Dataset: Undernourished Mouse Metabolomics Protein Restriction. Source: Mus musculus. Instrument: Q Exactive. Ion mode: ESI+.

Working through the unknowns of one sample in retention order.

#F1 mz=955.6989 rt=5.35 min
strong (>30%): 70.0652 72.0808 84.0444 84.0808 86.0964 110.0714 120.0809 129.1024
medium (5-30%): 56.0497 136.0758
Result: Fragments with one fitting formula: 136.0758 C8H10NO+, 129.1024 C6H13N2O+, 120.0809 C8H10N+, 110.0714 C5H8N3+, 86.0964 C5H12N+, 84.0808 C5H10N+, 84.0444 C4H6NO+, 72.0808 C4H10N+, 70.0652 C4H8N+, 56.0497 C3H6N+. Possible markers: 136.0758 (tyrosine immonium), 120.0809 (phenylalanine immonium), 110.0714 (histidine immonium).

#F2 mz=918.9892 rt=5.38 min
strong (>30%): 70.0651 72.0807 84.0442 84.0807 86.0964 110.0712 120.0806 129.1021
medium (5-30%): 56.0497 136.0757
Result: Fragments with one fitting formula: 136.0757 C8H10NO+, 129.1021 C6H13N2O+, 120.0806 C8H10N+, 110.0712 C5H8N3+, 86.0964 C5H12N+, 84.0807 C5H10N+, 84.0442 C4H6NO+, 72.0807 C4H10N+, 70.0651 C4H8N+, 56.0497 C3H6N+. Possible markers: 136.0757 (tyrosine immonium), 120.0806 (phenylalanine immonium), 110.0712 (histidine immonium).

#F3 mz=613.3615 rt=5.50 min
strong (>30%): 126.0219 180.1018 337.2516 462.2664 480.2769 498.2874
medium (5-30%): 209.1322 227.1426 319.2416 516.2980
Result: Ranked ion formulas (unconfirmed): C30H53N4O7S+ 0.16.
